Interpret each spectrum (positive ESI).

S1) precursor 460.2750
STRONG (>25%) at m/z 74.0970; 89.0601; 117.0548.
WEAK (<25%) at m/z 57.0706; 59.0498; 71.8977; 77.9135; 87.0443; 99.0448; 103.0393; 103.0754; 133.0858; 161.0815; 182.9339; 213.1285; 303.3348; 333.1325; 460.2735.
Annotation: Tentative composition C19H42NO11+. Likely class: Carboxylic acids and derivatives. Eluted at 3.8 min.
Fragment ions: 460.2735 precursor; 161.0815 C7H13O4+; 133.0858 C6H13O3+; 117.0548 C5H9O3+; 89.0601 C4H9O2+; 87.0443 C4H7O2+; 59.0498 C3H7O+; 57.0706 C4H9+

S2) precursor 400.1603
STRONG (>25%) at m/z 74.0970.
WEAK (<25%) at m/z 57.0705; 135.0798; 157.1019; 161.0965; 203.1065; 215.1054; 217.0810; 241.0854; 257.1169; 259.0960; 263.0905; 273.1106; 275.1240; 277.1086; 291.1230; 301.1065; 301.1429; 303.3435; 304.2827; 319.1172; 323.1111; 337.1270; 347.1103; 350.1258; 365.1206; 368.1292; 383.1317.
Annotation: Tentative composition C18H26NO9+. Eluted at 3.9 min.
Fragment ions: 74.0970 C4H12N+; 57.0705 C4H9+

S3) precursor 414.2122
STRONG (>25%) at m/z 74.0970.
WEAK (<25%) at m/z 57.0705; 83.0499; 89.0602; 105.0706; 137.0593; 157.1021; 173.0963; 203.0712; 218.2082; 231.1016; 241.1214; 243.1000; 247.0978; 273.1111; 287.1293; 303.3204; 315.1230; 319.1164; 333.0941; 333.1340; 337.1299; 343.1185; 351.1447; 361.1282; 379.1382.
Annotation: Ranked ion formulas (unconfirmed): C20H32NO8+ 0.55. Under C20H32NO8+: fragments: 333.1340 C18H21O6+, 315.1230 C18H19O5+, 57.0705 C4H9+. Eluted at 3.7 min.

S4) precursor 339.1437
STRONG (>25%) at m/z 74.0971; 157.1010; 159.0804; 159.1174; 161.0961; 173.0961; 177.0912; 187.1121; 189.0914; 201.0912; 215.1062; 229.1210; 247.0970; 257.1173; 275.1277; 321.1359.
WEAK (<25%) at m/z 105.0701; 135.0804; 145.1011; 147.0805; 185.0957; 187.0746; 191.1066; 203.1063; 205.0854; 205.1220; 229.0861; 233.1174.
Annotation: C17H23O7+; most likely C17H22O7 as [M+H]+. No structure assigned. Eluted at 3.7 min.
Fragment ions: 275.1277 C16H19O4+ loss of CH2O2 + H2O; 257.1173 C16H17O3+ loss of CH6O4; 247.0970 C14H15O4+ loss of C3H8O3; 233.1174 C14H17O3+ loss of C3H6O4; 229.0861 C14H13O3+ loss of C3H10O4; 215.1062 C14H15O2+ loss of C3H8O5; 205.1220 C13H17O2+ loss of C4H6O5; 203.1063 C13H15O2+ loss of C4H8O5; 201.0912 C13H13O2+ loss of C4H10O5; 191.1066 C12H15O2+ loss of C5H8O5; 189.0914 C12H13O2+ loss of C5H10O5; 187.1121 C13H15O+ loss of C4H8O6; 185.0957 C13H13O+ loss of C4H10O6; 177.0912 C11H13O2+ loss of C6H10O5; 173.0961 C12H13O+ loss of C5H10O6; 161.0961 C11H13O+ loss of C6H10O6; 159.1174 C12H15+ loss of C5H8O7; 159.0804 C11H11O+ loss of C6H12O6; 157.1010 C12H13+ loss of C5H10O7; 147.0805 C10H11O+ loss of C7H12O6; 145.1011 C11H13+ loss of C6H10O7; 135.0804 C9H11O+; 105.0701 C8H9+

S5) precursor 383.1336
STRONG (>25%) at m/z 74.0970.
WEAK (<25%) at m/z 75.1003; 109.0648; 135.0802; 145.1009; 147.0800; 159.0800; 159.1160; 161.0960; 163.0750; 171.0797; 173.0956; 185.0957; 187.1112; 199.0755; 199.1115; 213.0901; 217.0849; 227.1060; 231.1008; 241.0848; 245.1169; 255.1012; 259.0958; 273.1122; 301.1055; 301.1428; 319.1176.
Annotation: Tentative composition C18H23O9+. A better scan would help confirm this. Eluted at 3.9 min.
Fragment ions: 319.1176 C17H19O6+ loss of CH2O2 + H2O; 273.1122 C16H17O4+ loss of C2H6O5; 245.1169 C15H17O3+ loss of C3H6O6; 199.1115 C14H15O+ loss of C4H8O8; 199.0755 C13H11O2+ loss of C5H12O7; 185.0957 C13H13O+ loss of C5H10O8; 173.0956 C12H13O+; 163.0750 C10H11O2+; 161.0960 C11H13O+; 159.0800 C11H11O+; 147.0800 C10H11O+; 145.1009 C11H13+; 135.0802 C9H11O+; 109.0648 C7H9O+

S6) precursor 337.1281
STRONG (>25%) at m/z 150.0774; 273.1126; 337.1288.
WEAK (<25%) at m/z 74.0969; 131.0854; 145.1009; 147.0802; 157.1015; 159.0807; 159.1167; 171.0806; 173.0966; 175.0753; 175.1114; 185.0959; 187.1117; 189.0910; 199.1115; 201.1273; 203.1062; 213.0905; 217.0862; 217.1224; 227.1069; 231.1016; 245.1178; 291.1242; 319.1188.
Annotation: C17H21O7+; most likely C17H20O7 as [M+H]+. No structure assigned. A better scan would help confirm this. Eluted at 3.8 min.
Fragment ions: 337.1288 precursor; 319.1188 C17H19O6+ loss of H2O; 291.1242 C16H19O5+ loss of CH2O2; 273.1126 C16H17O4+ loss of CH2O2 + H2O; 245.1178 C15H17O3+ loss of C2H4O4; 231.1016 C14H15O3+ loss of C3H6O4; 227.1069 C15H15O2+ loss of C2H6O5; 217.1224 C14H17O2+ loss of C3H4O5; 217.0862 C13H13O3+ loss of C4H8O4; 203.1062 C13H15O2+ loss of C4H6O5; 201.1273 C14H17O+ loss of C3H4O6; 199.1115 C14H15O+ loss of C3H6O6; 189.0910 C12H13O2+ loss of C5H8O5; 187.1117 C13H15O+ loss of C4H6O6; 185.0959 C13H13O+ loss of C4H8O6; 175.1114 C12H15O+ loss of C5H6O6; 175.0753 C11H11O2+ loss of C6H10O5; 173.0966 C12H13O+ loss of C5H8O6; 171.0806 C12H11O+ loss of C5H10O6; 159.1167 C12H15+ loss of C5H6O7; 159.0807 C11H11O+ loss of C6H10O6; 157.1015 C12H13+ loss of C5H8O7; 147.0802 C10H11O+ loss of C7H10O6; 145.1009 C11H13+ loss of C6H8O7; 131.0854 C10H11+

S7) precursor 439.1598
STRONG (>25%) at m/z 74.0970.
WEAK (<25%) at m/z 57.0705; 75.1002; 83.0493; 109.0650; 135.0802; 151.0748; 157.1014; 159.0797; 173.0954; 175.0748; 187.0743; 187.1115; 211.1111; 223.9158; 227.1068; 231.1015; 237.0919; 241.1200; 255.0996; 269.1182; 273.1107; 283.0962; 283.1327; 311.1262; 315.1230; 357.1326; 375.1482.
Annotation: Tentative composition C21H27O10+. A better scan would help confirm this. Some main peaks are unassigned, so the spectrum may be mixed. Eluted at 3.7 min.

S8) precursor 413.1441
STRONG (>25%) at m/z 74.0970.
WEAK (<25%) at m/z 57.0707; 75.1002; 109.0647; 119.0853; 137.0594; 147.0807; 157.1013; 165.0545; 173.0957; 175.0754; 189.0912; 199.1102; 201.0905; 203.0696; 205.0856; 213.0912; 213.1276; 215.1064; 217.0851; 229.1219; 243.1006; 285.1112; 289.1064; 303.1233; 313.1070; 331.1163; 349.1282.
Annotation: C19H25O10+; most likely C19H24O10 as [M+H]+. No structure assigned. Some main peaks are unassigned, so the spectrum may be mixed. Eluted at 3.8 min.

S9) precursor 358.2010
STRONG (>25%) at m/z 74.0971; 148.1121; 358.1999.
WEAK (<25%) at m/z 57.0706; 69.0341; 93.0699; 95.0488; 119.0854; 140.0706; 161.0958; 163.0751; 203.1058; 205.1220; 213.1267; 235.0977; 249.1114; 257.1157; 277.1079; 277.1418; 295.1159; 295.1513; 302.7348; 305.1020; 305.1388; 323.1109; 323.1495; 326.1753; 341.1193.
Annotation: Ranked ion formulas (unconfirmed): C21H28NO4+ 0.86. Under C21H28NO4+: assigned ions: 148.1121 C10H14N+, 74.0971 C4H12N+. Eluted at 3.8 min.

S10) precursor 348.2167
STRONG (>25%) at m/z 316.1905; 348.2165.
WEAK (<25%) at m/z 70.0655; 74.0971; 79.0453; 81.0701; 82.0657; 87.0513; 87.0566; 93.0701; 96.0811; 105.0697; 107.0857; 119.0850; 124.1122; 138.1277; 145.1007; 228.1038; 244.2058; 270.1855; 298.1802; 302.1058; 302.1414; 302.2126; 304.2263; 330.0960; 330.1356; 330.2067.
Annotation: C20H30NO4+; most likely C20H29NO4 as [M+H]+. No structure assigned. Eluted at 3.8 min.

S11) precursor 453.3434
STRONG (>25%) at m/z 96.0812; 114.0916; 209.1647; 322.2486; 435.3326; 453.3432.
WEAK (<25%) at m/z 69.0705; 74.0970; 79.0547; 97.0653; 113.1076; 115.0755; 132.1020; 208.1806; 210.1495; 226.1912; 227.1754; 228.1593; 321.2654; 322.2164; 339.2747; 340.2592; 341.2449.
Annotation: The ion is C24H45N4O4+. Likely class: Lactams. Eluted at 3.8 min.
Fragment ions: 453.3432 precursor; 321.2654 C18H33N4O+ loss of C6H12O3; 228.1593 C12H22NO3+; 227.1754 C12H23N2O2+; 226.1912 C12H24N3O+; 209.1647 C12H21N2O+; 208.1806 C12H22N3+; 114.0916 C6H12NO+; 113.1076 C6H13N2+; 96.0812 C6H10N+; 74.0970 C4H12N+; 69.0705 C5H9+

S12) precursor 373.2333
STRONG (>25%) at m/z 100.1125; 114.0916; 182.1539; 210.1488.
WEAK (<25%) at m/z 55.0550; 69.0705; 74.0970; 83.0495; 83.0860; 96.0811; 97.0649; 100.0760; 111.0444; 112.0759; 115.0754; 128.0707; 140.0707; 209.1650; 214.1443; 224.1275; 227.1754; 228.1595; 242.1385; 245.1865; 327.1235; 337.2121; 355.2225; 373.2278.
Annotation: Tentatively O=C(O)CCCCC(=O)NCCCCCCNC(=O)CCCCC(=O)O or a related isomer (C18H32N2O6, [M+H]+). Likely class: Carboxylic acids and derivatives. Eluted at 3.9 min.
Structure candidates for C18H32N2O6 [M+H]+, most likely first: O=C(O)CCCCC(=O)NCCCCCCNC(=O)CCCCC(=O)O, p=0.25; other, p=0.75
Fragment ions: 337.2121 C18H29N2O4+ loss of 2 H2O; 245.1865 C12H25N2O3+ loss of C6H8O3; 242.1385 C12H20NO4+ loss of C6H13NO2; 228.1595 C12H22NO3+ loss of C6H11NO3; 227.1754 C12H23N2O2+ loss of C6H10O4; 214.1443 C11H20NO3+ loss of C7H13NO3; 210.1488 C12H20NO2+ loss of C6H13NO4; 182.1539 C11H20NO+ loss of C7H13NO5; 140.0707 C7H10NO2+; 128.0707 C6H10NO2+; 114.0916 C6H12NO+; 111.0444 C6H7O2+; 100.1125 C6H14N+; 100.0760 C5H10NO+; 83.0860 C6H11+; 74.0970 C4H12N+

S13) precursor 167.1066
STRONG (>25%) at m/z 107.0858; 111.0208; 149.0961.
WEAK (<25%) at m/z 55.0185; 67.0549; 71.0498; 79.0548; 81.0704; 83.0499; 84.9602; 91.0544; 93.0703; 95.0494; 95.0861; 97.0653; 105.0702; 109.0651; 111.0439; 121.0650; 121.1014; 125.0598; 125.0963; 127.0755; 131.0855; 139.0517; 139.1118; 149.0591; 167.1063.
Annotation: The ion is C10H15O2+. Eluted at 3.8 min.
Fragment ions: 167.1063 precursor; 149.0961 C10H13O+ loss of H2O; 131.0855 C10H11+ loss of 2 H2O; 121.1014 C9H13+ loss of CH2O2; 121.0650 C8H9O+ loss of C2H6O; 109.0651 C7H9O+ loss of C3H6O; 107.0858 C8H11+ loss of C2H4O2; 105.0702 C8H9+ loss of C2H6O2; 93.0703 C7H9+ loss of C3H6O2; 81.0704 C6H9+ loss of C4H6O2; 79.0548 C6H7+ loss of C4H8O2

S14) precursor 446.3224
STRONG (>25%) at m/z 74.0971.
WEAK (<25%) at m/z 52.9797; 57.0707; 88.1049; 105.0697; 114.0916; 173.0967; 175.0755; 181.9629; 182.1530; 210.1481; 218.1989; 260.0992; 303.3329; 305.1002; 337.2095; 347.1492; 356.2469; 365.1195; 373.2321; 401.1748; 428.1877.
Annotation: C22H44N3O6+; most likely C22H40N2O6 as [M+NH4]+. No structure assigned. A better scan would help confirm this. Eluted at 3.9 min.
Structure candidates for C22H40N2O6 [M+NH4]+, most likely first: CC(C)(C)OC(=O)CCCCC(=O)NCCCCCC(=O)NCCCCCC(=O)O (in silico), p=0.12; other, p=0.88
Fragment ions: 114.0916 C6H12NO+; 74.0971 C4H12N+; 57.0707 C4H9+

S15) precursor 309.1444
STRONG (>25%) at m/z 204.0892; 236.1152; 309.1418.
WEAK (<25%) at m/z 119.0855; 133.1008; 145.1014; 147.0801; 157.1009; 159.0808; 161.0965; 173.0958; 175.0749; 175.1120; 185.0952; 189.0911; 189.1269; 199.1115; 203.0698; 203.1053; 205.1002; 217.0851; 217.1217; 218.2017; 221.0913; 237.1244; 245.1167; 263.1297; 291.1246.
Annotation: By mass alone: 145.1014 C11H13+, 119.0855 C9H11+. Eluted at 3.7 min.

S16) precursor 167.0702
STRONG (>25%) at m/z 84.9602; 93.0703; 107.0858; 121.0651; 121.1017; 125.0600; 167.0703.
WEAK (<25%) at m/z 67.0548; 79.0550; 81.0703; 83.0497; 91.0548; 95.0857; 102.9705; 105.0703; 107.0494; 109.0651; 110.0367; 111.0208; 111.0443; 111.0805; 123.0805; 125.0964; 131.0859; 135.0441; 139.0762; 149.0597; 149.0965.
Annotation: The ion is C9H11O3+. Eluted at 3.9 min.
Fragment ions: 167.0703 precursor; 149.0597 C9H9O2+ loss of H2O; 139.0762 C8H11O2+ loss of CO; 135.0441 C8H7O2+ loss of CH4O; 125.0600 C7H9O2+ loss of C2H2O; 123.0805 C8H11O+ loss of CO2; 121.0651 C8H9O+ loss of CH2O2; 111.0805 C7H11O+ loss of C2O2; 111.0443 C6H7O2+ loss of C3H4O; 110.0367 C6H6O2+•; 109.0651 C7H9O+ loss of C2H2O2; 107.0494 C7H7O+ loss of C2H4O2; 105.0703 C8H9+ loss of CH2O3; 95.0857 C7H11+ loss of C2O3; 93.0703 C7H9+ loss of C2H2O3; 91.0548 C7H7+ loss of C2H4O3; 83.0497 C5H7O+ loss of C4H4O2; 81.0703 C6H9+ loss of C3H2O3; 79.0550 C6H7+ loss of C3H4O3; 67.0548 C5H7+ loss of C4H4O3

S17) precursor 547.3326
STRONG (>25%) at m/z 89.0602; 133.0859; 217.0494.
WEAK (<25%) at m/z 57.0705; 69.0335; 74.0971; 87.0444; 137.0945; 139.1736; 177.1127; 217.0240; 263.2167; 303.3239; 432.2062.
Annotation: [M+H]+ of C24H50O13, probably dodecaethylene glycol, OCCOCCOCCOCCOCCOCCOCCOCCOCCOCCOCCOCCO. Likely class: Organooxygen compounds. Eluted at 3.7 min.
Structure candidates for C24H50O13 [M+H]+, most likely first: dodecaethylene glycol, OCCOCCOCCOCCOCCOCCOCCOCCOCCOCCOCCOCCO, p=0.80; other, p=0.20
Fragment ions: 217.0494 C12H9O4+; 177.1127 C8H17O4+ (*CCOCCOCCOCCO); 133.0859 C6H13O3+ (*CCOCCOCCO); 89.0602 C4H9O2+ (*CCOCCO); 87.0444 C4H7O2+; 57.0705 C4H9+

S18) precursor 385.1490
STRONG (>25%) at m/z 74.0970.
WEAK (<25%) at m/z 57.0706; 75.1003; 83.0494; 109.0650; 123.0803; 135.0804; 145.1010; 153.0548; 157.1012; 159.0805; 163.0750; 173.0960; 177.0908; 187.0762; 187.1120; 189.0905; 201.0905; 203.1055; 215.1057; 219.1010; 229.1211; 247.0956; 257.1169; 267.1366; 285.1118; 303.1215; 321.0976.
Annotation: C18H25O9+; most likely C18H24O9 as [M+H]+. No structure assigned. Eluted at 3.8 min.

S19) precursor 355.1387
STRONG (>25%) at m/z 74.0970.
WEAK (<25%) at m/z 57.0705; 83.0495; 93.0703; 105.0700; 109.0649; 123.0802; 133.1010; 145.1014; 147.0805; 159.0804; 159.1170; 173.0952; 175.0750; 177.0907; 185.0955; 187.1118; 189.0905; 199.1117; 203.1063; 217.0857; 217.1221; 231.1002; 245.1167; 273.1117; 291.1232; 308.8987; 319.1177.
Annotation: C17H23O8+; most likely C17H22O8 as [M+H]+. No structure assigned. Eluted at 3.7 min.
Fragment ions: 319.1177 C17H19O6+ loss of 2 H2O; 291.1232 C16H19O5+ loss of CH2O2 + H2O; 217.1221 C14H17O2+ loss of C3H6O6; 217.0857 C13H13O3+ loss of C4H10O5; 203.1063 C13H15O2+ loss of C4H8O6; 199.1117 C14H15O+ loss of C3H8O7; 189.0905 C12H13O2+ loss of C5H10O6; 187.1118 C13H15O+ loss of C4H8O7; 177.0907 C11H13O2+ loss of C6H10O6; 175.0750 C11H11O2+ loss of C6H12O6; 159.1170 C12H15+ loss of C5H8O8; 159.0804 C11H11O+ loss of C6H12O7; 147.0805 C10H11O+; 145.1014 C11H13+; 133.1010 C10H13+; 123.0802 C8H11O+; 109.0649 C7H9O+; 105.0700 C8H9+; 93.0703 C7H9+; 83.0495 C5H7O+; 57.0705 C4H9+

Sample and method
Source given for the study: environmental samples
MS platform: Q Exactive
Setting: shipboard incubation experiment
Method: LC-MS/MS positive mode, Q Exactive
Material: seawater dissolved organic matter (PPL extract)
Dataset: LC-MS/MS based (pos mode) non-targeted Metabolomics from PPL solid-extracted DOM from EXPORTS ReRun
